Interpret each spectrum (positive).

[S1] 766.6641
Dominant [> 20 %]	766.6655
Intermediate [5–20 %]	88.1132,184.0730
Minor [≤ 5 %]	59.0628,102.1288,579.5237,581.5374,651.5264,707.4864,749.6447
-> By mass alone: 102.1288 C6H16N+, 88.1132 C5H14N+. RT 544 s.

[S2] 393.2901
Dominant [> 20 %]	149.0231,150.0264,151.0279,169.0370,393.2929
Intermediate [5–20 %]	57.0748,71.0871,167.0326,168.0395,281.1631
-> By mass alone: 168.0395 C6H6N3O3+, 71.0871 C5H11+. RT 548 s.

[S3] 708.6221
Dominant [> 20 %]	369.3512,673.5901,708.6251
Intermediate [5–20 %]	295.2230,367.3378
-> [M+NH4]+ of C47H78O3; a weak lead is CCCc1oc(CCCCCCCCCCC(=O)OC2CCC3(C)C(=CCC4C3CCC3(C)C(C(C)CCCC(C)C)CCC43)C2)c(C)c1C or something close to it. Likely class: Steroids and steroid derivatives. (p = 0.52). RT 566 s.
Peak assignments: 367.3378 = C27H43+; 369.3512 = C27H45+; 673.5901 = C47H77O2+; 708.6251 = precursor

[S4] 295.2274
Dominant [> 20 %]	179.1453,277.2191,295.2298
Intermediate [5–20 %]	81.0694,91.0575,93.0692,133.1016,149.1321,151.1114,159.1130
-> The ion is C18H31O3+. Likely class: Fatty Acyls. (p = 0.92). RT 568 s.
Peak assignments: 81.0694 = C6H9+; 93.0692 = C7H9+; 133.1016 = C10H13+; 149.1321 = C11H17+; 151.1114 = C10H15O+; 277.2191 = C18H29O2+; 295.2298 = precursor

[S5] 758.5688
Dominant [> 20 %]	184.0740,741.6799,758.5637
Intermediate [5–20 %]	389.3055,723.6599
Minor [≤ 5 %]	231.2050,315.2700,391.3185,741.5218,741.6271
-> Ion formula probably C42H81NO8P+. RT 575 s.

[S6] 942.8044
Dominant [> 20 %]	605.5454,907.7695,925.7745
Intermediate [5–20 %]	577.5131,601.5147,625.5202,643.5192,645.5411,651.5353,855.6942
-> Ion formula probably C59H108NO7+. (p = 0.54). RT 575 s.
Peak assignments: 601.5147 = C39H69O4+; 605.5454 = C39H73O4+; 625.5202 = C41H69O4+; 645.5411 = C41H73O5+; 907.7695 = C59H103O6+

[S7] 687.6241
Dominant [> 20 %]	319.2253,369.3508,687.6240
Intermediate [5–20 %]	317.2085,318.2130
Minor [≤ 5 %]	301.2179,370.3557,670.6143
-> Ranked ion formulas (unconfirmed): C40H83N2O6+, score 0.12. RT 576 s.

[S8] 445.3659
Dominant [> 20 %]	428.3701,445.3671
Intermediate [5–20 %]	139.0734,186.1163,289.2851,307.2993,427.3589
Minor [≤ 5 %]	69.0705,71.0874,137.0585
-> The ion is C29H49O3+. RT 591 s.

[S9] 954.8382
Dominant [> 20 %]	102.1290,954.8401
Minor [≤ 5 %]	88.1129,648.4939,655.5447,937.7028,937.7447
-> Ion formula probably C61H112NO6+. A better scan would help confirm this. (p = 0.70). RT 605 s.

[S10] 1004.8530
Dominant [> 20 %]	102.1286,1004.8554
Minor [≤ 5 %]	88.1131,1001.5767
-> Ion formula probably C65H114NO6+. (p = 0.80). RT 605 s.

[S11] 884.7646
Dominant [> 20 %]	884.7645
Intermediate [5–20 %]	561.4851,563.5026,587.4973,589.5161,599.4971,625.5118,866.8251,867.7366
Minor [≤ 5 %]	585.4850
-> The ion is C56H102NO6+. Likely class: Glycerolipids. (p = 0.99). RT 609 s.
Peak assignments: 561.4851 = C36H65O4+; 563.5026 = C36H67O4+; 585.4850 = C38H65O4+; 589.5161 = C38H69O4+; 867.7366 = C56H99O6+; 884.7645 = precursor

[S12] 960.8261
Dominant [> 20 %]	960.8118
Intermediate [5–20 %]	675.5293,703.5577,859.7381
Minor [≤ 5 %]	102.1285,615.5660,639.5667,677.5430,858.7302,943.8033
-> Precursor loses NH3 to 943.8033. By mass alone: 102.1285 C6H16N+. RT 646 s.

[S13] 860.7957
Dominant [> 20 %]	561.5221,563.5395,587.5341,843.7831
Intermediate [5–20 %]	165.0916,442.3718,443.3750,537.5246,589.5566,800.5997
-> The ion is C55H106NO5+. Likely class: Glycerolipids. (p = 0.99). RT 648 s.
Peak assignments: 165.0916 = C10H13O2+; 442.3718 = C29H48NO2+; 443.3750 = C26H51O5+; 537.5246 = C35H69O3+; 561.5221 = C37H69O3+; 563.5395 = C37H71O3+; 589.5566 = C39H73O3+; 843.7831 = C55H103O5+

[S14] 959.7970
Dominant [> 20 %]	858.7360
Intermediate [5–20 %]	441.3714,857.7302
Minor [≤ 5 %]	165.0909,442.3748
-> The ion is C61H108NaO6+. This ion alone may not settle the call. RT 649 s.

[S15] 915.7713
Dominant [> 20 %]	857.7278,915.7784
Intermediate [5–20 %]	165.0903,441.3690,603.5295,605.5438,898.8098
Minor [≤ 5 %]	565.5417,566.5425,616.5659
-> The ion is C59H104NaO5+. This ion alone may not settle the call. RT 650 s.

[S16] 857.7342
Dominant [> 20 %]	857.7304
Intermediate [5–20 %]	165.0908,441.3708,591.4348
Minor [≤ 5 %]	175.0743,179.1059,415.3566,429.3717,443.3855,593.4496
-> Ion formula probably C58H97O4+. (p = 0.73). RT 653 s.
Peak assignments: 165.0908 = C10H13O2+; 175.0743 = C11H11O2+; 179.1059 = C11H15O2+; 415.3566 = C28H47O2+; 429.3717 = C29H49O2+; 441.3708 = C30H49O2+; 443.3855 = C30H51O2+; 857.7304 = precursor

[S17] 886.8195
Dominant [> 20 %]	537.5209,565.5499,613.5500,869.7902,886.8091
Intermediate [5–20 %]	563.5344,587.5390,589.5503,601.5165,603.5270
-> The ion is C57H108NO5+. Likely class: Glycerolipids. (p = 0.99). RT 654 s.
Peak assignments: 537.5209 = C35H69O3+; 587.5390 = C39H71O3+; 601.5165 = C39H69O4+; 869.7902 = C57H105O5+

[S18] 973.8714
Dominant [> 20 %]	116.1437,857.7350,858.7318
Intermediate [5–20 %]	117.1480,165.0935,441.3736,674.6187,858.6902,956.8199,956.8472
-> Precursor loses NH3 to 956.8472. By mass alone: 116.1437 C7H18N+. RT 654 s.

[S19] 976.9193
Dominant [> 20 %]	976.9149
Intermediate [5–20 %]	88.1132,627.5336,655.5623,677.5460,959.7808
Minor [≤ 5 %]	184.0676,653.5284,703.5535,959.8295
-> By mass alone: 88.1132 C5H14N+. RT 664 s.

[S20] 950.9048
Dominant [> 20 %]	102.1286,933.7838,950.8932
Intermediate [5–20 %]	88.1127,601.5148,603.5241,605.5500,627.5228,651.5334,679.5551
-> By mass alone: 102.1286 C6H16N+, 88.1127 C5H14N+. RT 666 s.

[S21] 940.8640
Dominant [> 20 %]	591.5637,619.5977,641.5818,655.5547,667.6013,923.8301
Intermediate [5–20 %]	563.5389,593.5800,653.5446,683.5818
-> The ion is C61H114NO5+. Likely class: Glycerolipids. (p = 0.92). RT 672 s.
Peak assignments: 563.5389 = C37H71O3+; 619.5977 = C41H79O3+; 641.5818 = C43H77O3+; 667.6013 = C45H79O3+

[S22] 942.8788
Dominant [> 20 %]	643.5943,645.6108,669.6109,925.8450,942.8724
Intermediate [5–20 %]	575.4971,601.5151,619.5984,671.6295
Minor [≤ 5 %]	593.5813
-> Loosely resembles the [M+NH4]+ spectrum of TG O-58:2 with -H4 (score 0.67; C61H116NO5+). RT 676 s.

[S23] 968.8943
Dominant [> 20 %]	647.6307,695.6263,951.8688,968.8854
Intermediate [5–20 %]	619.5984,669.6127,671.6302
Minor [≤ 5 %]	599.5007,601.5146,621.6199
-> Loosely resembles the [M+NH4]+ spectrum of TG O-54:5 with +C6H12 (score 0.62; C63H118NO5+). Precursor loses NH3 to 951.8688. RT 687 s.

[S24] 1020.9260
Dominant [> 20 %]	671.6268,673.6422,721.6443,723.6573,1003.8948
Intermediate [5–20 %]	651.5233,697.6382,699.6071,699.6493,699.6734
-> Ion formula probably C67H122NO5+. This ion alone may not settle the call. (p = 0.82). RT 687 s.
Peak assignments: 721.6443 = C49H85O3+

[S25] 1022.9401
Dominant [> 20 %]	673.6459,1005.9043,1022.9359
Intermediate [5–20 %]	653.5487,699.6097,723.6602,725.6757,749.6741
Minor [≤ 5 %]	675.6575,701.6708
-> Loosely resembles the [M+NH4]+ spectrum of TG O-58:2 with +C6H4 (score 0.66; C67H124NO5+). RT 700 s.

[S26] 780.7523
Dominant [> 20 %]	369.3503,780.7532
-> Likely the lipid CE 26:1 (C53H94O2, [M+NH4]+). (p = 0.76). RT 744 s.
Peak assignments: 369.3503 = C27H45+; 780.7532 = precursor

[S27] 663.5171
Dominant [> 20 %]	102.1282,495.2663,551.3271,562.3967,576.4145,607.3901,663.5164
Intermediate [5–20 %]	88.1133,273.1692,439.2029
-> By mass alone: 102.1282 C6H16N+, 88.1133 C5H14N+. RT 914 s.

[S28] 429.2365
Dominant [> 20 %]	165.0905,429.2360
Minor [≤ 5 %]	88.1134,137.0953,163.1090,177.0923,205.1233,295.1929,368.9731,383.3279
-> Ranked ion formulas (unconfirmed): C24H33N2O5+, score 0.16. By mass alone: 88.1134 C5H14N+. RT 1029 s.

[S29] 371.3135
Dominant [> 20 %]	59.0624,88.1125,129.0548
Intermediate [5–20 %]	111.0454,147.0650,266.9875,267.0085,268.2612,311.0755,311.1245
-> By mass alone: 111.0454 C6H7O2+, 88.1125 C5H14N+. RT 1032 s.

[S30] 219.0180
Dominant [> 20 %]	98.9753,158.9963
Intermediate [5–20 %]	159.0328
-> Likely metal adduct ion. (p = 0.66). RT 1085 s.

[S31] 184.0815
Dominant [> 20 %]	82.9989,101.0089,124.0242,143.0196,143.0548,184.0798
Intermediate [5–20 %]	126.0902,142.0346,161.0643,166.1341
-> Precursor loses C3H6 to 142.0346. RT 1087 s.

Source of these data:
Source: Homo sapiens
Clinical group: Coats disease
Project: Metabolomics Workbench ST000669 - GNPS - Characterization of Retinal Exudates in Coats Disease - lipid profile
